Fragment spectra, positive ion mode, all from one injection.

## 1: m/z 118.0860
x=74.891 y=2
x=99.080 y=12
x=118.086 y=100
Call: Tentative composition C5H12NO2+. This scan alone may not settle the call. Observed at 260 s.

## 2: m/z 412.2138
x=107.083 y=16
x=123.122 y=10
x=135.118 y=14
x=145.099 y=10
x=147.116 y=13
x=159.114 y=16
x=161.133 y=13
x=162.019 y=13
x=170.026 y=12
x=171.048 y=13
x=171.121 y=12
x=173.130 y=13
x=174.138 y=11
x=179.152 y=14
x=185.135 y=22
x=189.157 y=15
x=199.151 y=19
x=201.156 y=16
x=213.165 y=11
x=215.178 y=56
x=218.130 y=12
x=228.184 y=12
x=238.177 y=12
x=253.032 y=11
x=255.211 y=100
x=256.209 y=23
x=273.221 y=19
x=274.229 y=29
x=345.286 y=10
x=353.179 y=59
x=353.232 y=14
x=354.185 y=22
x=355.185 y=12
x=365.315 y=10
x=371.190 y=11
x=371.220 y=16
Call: Tentative composition C21H34NO5S+. This ion alone may not settle the call. Estimated probability 0.66. Observed at 260 s.
Fragment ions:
  371.190 C19H31O5S+ (loss of C2H3N)
  353.232 C20H33O5+ (loss of CHNS)
  353.179 C19H29O4S+ (loss of C2H5NO)
  273.221 C19H29O+
  256.209 C15H30NS+
  255.211 C19H27+
  215.178 C16H23+
  213.165 C16H21+
  199.151 C12H23S+
  185.135 C11H21S+
  171.121 C10H19S+
  171.048 C8H11O2S+
  170.026 C7H8NO2S+
  161.133 C12H17+
  147.116 C11H15+
  135.118 C10H15+

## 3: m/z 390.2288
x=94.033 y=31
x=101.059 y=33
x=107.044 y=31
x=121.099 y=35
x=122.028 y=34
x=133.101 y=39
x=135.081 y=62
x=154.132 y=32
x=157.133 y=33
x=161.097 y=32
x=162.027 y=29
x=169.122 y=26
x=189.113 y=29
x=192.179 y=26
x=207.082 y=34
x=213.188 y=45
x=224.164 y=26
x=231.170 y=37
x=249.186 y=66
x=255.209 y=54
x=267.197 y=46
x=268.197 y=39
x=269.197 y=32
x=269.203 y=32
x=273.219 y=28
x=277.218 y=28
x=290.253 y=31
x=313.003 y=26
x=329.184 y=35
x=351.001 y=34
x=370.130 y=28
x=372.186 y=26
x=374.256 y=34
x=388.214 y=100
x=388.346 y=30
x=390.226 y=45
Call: Low-mass fragments fit 133.101 C10H13+. Observed at 260 s.

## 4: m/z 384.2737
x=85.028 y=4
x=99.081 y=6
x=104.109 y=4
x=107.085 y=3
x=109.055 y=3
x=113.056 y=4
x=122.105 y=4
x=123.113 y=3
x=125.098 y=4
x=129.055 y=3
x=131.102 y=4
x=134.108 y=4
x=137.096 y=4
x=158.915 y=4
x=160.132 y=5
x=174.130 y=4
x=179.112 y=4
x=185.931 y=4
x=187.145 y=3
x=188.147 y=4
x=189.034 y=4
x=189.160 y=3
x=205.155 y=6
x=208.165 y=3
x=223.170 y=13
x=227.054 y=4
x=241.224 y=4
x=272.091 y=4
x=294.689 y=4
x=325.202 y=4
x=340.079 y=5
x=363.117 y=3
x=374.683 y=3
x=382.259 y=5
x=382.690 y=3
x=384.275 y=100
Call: Tentative composition C21H38NO5+. Observed at 262 s.

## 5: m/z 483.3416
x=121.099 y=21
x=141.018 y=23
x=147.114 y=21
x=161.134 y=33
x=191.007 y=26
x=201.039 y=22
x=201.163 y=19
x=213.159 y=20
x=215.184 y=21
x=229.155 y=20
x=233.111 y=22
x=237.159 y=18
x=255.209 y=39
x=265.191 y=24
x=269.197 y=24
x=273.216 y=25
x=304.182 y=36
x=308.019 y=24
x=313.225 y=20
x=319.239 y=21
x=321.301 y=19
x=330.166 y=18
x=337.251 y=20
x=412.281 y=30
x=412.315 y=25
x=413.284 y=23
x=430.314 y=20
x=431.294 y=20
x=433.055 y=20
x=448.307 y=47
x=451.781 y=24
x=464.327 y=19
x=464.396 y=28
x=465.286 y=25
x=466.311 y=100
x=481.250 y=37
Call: Tentative composition C26H47N2O6+. This scan alone may not settle the call. Observed at 264 s.

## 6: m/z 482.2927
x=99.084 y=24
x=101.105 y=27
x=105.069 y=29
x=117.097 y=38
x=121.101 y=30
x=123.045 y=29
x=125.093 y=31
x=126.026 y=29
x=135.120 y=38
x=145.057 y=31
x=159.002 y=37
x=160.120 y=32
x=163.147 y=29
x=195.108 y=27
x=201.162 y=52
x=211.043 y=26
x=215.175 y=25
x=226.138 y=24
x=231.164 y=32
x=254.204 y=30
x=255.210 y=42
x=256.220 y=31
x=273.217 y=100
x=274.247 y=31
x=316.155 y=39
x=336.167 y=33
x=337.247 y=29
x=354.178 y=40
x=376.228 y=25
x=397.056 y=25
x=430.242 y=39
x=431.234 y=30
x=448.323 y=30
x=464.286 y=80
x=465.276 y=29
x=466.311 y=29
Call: The ion is C26H44NO5S+. This ion alone may not settle the call. Much of the strong signal is not assigned to this ion. Observed at 266 s.

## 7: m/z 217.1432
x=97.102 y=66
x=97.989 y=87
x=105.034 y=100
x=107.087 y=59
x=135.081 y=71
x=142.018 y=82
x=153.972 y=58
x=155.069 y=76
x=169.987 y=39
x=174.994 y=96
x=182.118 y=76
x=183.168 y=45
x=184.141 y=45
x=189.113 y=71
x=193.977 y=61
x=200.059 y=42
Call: The ion is C11H21O4+. This scan alone may not settle the call. Observed at 267 s.

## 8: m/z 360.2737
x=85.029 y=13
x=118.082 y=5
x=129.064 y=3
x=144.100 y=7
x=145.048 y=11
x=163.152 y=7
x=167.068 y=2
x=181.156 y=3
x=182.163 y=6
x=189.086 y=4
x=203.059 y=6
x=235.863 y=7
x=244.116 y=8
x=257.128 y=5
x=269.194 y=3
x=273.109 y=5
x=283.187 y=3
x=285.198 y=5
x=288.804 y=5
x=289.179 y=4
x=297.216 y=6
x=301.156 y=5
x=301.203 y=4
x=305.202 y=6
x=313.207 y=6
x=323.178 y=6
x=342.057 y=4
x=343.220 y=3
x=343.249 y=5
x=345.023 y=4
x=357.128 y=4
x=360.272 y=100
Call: Tentative composition C19H38NO5+. Observed at 268 s.

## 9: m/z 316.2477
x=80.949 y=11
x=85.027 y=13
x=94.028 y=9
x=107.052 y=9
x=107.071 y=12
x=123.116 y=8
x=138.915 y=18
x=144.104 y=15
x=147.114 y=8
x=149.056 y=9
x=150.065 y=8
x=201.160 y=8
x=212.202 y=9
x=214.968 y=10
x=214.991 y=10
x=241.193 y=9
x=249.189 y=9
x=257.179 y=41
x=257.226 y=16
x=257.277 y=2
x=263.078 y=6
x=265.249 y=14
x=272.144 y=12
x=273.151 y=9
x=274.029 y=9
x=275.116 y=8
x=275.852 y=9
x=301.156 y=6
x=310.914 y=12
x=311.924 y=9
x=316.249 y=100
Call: Tentative composition C17H34NO4+. Observed at 268 s.

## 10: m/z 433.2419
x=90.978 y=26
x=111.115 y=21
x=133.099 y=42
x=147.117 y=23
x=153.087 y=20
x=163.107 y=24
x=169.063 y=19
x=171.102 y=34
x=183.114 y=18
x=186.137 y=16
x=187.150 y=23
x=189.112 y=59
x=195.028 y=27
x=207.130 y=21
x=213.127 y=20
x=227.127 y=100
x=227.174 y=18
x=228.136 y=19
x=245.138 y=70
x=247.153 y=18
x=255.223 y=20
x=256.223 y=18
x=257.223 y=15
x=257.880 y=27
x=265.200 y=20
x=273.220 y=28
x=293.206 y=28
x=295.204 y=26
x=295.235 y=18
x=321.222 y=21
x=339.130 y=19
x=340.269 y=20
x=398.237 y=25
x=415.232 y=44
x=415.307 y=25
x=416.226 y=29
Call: Tentative composition C21H37O9+. This scan alone may not settle the call. Observed at 268 s.

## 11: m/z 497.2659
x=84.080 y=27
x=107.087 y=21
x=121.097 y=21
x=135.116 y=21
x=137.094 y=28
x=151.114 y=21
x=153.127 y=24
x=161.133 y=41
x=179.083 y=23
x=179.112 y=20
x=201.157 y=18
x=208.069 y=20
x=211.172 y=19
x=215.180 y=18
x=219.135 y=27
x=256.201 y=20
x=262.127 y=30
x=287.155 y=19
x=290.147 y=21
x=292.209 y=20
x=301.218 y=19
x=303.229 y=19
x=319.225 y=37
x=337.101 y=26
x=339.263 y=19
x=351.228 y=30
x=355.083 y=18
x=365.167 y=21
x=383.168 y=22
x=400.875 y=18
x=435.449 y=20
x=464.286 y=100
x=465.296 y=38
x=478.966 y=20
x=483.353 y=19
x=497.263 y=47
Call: [M+H]+ of C25H40N2O6S; a weak lead is LTD4, CCCCCC=CCC=CC=CC=CC(SCC(N)C(=O)NCC(=O)O)C(O)CCCC(=O)O or something close to it. This scan alone may not settle the call. Estimated probability 0.67. Observed at 269 s.
Fragment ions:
  497.263 precursor
  465.296 C25H41N2O6+ (loss of S)
  383.168 C23H27O3S+
  365.167 C22H25N2OS+
  339.263 C19H35N2O3+
  219.135 C9H19N2O4+
  215.180 C16H23+
  161.133 C12H17+
  153.127 C10H17O+
  135.116 C10H15+
  121.097 C4H13N2O2+
  84.080 C5H10N+
Candidates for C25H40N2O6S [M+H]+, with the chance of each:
  LTD4, CCCCCC=CCC=CC=CC=CC(SCC(N)C(=O)NCC(=O)O)C(O)CCCC(=O)O: 36%
  not listed: 64%

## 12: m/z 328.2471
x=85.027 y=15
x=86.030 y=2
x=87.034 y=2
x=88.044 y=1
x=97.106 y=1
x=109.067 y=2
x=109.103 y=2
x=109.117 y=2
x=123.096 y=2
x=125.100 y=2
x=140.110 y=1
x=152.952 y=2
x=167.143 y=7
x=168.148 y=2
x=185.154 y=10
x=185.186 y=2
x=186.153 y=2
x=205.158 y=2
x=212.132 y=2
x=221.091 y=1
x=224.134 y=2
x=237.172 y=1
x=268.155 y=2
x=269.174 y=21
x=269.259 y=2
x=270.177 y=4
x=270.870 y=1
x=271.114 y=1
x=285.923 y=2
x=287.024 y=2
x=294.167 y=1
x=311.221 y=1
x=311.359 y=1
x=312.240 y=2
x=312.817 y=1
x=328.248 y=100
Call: Tentative composition C18H34NO4+. Estimated probability 0.81. Observed at 272 s.
Fragment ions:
  328.248 precursor
  311.221 C18H31O4+ (loss of NH3)
  269.174 C15H25O4+ (loss of C3H9N)
  185.154 C11H21O2+
  167.143 C11H19O+
  109.103 C8H13+
  85.027 C4H5O2+

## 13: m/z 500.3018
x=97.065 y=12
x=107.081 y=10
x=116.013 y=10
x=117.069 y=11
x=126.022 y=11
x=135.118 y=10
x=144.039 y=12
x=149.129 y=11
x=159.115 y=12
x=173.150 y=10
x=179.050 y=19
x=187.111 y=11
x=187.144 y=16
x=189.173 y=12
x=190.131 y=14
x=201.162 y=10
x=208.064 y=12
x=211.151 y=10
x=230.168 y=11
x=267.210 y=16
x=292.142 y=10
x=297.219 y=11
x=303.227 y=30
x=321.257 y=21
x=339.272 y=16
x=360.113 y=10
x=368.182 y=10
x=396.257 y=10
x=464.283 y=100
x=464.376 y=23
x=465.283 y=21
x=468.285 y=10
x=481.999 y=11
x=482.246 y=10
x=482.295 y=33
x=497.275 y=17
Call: [M+H]+ of C26H45NO6S; a weak lead is Taurodeoxycholic acid, CC(CCC(=O)NCCS(=O)(=O)O)C1CCC2C3CCC4CC(O)CCC4(C)C3CC(O)C12C or something close to it. Likely class: Steroids and steroid derivatives. Estimated probability 0.69. Observed at 274 s.
Fragment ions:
  482.295 C26H44NO5S+ (loss of H2O)
  464.283 C26H42NO4S+ (loss of 2 H2O)
  396.257 C22H38NO3S+
  339.272 C21H39OS+
  321.257 C24H33+
  267.210 C20H27+
  211.151 C13H23S+
  208.064 C7H14NO4S+
  201.162 C15H21+
  187.111 C13H15O+
  179.050 C13H7O+
  135.118 C10H15+
  126.022 C2H8NO3S+
  117.069 C9H9+
  97.065 C6H9O+
Candidates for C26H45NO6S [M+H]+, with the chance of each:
  Taurodeoxycholic acid, CC(CCC(=O)NCCS(=O)(=O)O)C1CCC2C3CCC4CC(O)CCC4(C)C3CC(O)C12C: 25%
  Taurochenodeoxycholic acid, CC(CCC(=O)NCCS(=O)(=O)O)C1CCC2C3C(O)CC4CC(O)CCC4(C)C3CCC12C: 4%
  not listed: 71%

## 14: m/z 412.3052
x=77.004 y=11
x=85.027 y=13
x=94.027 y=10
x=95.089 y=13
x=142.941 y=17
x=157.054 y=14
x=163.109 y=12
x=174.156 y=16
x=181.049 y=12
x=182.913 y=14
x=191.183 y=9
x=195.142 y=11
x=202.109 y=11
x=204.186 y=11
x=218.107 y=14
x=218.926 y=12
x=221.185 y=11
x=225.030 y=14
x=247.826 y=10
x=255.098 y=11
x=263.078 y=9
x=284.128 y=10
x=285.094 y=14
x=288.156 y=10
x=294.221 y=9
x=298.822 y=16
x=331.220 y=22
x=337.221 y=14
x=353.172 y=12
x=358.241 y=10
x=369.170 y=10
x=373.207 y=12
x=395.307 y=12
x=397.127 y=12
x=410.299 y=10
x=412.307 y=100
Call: Tentative composition C23H42NO5+. This scan alone may not settle the call. Much of the strong signal is not assigned to this ion. Observed at 274 s.

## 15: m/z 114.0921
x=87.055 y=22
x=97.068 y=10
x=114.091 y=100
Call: Tentative composition C6H12NO+. This scan alone may not settle the call. Observed at 277 s.

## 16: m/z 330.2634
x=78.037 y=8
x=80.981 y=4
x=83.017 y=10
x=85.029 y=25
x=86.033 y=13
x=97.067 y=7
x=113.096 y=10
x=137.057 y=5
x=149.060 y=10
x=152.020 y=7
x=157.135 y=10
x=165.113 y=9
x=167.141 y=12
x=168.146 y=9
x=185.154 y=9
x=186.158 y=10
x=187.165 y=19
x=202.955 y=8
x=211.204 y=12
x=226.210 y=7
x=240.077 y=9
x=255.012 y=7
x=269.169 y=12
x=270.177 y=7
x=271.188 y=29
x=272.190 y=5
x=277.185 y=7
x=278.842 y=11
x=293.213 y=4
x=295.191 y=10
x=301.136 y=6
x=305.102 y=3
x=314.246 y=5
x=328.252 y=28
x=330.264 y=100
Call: Tentative composition C18H36NO4+. Observed at 279 s.

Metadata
Sample origin: Homo sapiens
Instrument: maXis
Material: skin swab, Armpit
Time: week 4
Clinical group: healthy
Method: C18 positive ESI, maXis Q-TOF
Treatment: common beauty products applied
Title: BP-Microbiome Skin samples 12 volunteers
